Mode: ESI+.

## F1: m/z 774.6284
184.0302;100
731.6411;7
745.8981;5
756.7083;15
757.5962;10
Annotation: Best ion formula, uncertain: C44H87NO7P+. What was isolated is the M+2 isotope of that ion. Observed at 80.6 min.

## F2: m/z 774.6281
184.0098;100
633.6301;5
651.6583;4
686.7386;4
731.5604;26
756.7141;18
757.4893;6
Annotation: Best ion formula, uncertain: C44H87NO7P+. What was isolated is the M+2 isotope of that ion. Observed at 82.6 min.

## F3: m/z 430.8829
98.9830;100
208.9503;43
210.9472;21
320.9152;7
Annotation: Likely inorganic or metal-containing ion. Observed at 84.8 min.

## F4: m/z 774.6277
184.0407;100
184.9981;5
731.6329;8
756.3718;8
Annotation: Best ion formula, uncertain: C44H87NO7P+. What was isolated is the M+2 isotope of that ion. Observed at 77.5 min.

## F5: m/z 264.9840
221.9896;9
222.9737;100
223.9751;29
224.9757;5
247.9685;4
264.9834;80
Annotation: Likely inorganic or metal-containing ion. Observed at 81.4 min.

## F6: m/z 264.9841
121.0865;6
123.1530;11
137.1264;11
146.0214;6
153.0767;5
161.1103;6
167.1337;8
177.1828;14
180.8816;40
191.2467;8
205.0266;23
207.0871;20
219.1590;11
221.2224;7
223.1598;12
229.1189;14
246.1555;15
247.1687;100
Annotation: Likely inorganic or metal-containing ion. A better scan would help confirm this. Observed at 78.4 min.

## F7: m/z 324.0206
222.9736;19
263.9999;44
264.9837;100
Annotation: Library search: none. Ranked ion formulas (unconfirmed): C10H14NO7S2+, score 0.28. Precursor loses C2H4O2 to 263.9999. Observed at 79.0 min.

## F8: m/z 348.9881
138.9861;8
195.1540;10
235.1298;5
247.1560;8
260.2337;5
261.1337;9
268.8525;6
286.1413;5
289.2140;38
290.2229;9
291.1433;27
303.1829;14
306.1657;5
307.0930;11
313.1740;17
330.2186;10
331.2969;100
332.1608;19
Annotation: Likely inorganic or metal-containing ion. A better scan would help confirm this. Observed at 83.6 min.

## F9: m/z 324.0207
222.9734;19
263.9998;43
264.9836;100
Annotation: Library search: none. Ranked ion formulas (unconfirmed): C10H14NO7S2+, score 0.31. Precursor loses C2H4O2 to 263.9998. Observed at 83.1 min.

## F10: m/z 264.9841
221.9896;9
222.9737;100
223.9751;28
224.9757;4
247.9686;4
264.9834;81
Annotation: Likely inorganic or metal-containing ion. Observed at 84.5 min.

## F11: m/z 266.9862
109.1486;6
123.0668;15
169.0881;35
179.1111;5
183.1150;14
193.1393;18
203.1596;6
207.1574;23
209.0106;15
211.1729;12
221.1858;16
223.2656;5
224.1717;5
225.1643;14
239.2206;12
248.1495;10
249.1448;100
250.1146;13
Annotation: Likely inorganic or metal-containing ion. A better scan would help confirm this. Observed at 81.5 min.

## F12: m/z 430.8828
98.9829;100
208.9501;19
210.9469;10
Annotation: Likely inorganic or metal-containing ion. Observed at 76.6 min.

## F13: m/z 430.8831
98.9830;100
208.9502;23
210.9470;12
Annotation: Likely inorganic or metal-containing ion. Observed at 80.7 min.

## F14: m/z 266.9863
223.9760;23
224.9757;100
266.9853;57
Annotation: Likely inorganic or metal-containing ion. Observed at 79.5 min.

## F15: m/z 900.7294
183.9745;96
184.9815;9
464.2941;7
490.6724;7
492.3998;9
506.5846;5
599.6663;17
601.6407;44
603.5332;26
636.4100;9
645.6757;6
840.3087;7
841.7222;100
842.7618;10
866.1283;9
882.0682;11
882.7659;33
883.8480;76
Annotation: Best ion formula, uncertain: C52H101NO8P+. What was isolated is the M+2 isotope of that ion. Observed at 78.6 min.

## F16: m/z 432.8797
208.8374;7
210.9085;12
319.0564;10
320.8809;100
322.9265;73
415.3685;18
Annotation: Likely inorganic or metal-containing ion. A better scan would help confirm this. Observed at 82.5 min.

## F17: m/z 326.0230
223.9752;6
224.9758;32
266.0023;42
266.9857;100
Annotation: Likely inorganic or metal-containing ion. Observed at 77.9 min.

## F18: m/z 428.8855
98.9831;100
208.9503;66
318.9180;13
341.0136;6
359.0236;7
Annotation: Likely inorganic or metal-containing ion. Observed at 81.9 min.

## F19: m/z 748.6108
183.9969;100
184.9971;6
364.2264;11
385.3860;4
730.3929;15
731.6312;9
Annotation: Best ion formula, uncertain: C45H82NO7+. A better scan would help confirm this. Some main peaks are unassigned, so the spectrum may be mixed. Observed at 78.9 min.

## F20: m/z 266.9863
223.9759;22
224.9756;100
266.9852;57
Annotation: Likely inorganic or metal-containing ion. Observed at 84.6 min.

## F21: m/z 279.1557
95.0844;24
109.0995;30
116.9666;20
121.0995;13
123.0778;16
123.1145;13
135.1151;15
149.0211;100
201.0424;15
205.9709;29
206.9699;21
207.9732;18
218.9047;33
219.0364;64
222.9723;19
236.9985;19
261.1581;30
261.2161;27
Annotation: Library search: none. No confident formula. Observed at 84.2 min.

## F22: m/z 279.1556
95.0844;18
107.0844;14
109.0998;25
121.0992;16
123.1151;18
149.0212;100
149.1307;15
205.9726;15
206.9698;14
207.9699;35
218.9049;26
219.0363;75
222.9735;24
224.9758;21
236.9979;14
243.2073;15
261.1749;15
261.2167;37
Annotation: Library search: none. No confident formula. Observed at 80.0 min.

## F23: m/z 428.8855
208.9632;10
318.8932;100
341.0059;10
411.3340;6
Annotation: Likely inorganic or metal-containing ion. A better scan would help confirm this. Observed at 84.6 min.

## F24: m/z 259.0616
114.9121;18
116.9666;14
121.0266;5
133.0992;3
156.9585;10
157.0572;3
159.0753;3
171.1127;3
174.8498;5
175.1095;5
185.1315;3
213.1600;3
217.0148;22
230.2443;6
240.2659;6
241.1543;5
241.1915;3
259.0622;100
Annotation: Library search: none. No confident formula. Precursor loses C3H6 to 217.0148. Observed at 79.4 min.

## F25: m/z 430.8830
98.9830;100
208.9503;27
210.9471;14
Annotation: Likely inorganic or metal-containing ion. Observed at 81.7 min.

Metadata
Species: Homo sapiens
Mass spectrometer: LTQ Orbitrap Velos
Preparation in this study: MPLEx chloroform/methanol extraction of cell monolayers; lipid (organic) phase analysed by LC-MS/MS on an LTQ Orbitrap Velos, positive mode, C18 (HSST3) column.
Time: 7 h
Strain: Calu-3
Treatment: pandemic H1N1 influenza virus (Cal04)
Method: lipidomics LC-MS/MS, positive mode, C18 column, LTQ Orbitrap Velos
Material: cultured lung cells, lipid extract
Extract: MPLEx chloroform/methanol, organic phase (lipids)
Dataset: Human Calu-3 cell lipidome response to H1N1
Tags: omics, lipidomics, H7N9
MassIVE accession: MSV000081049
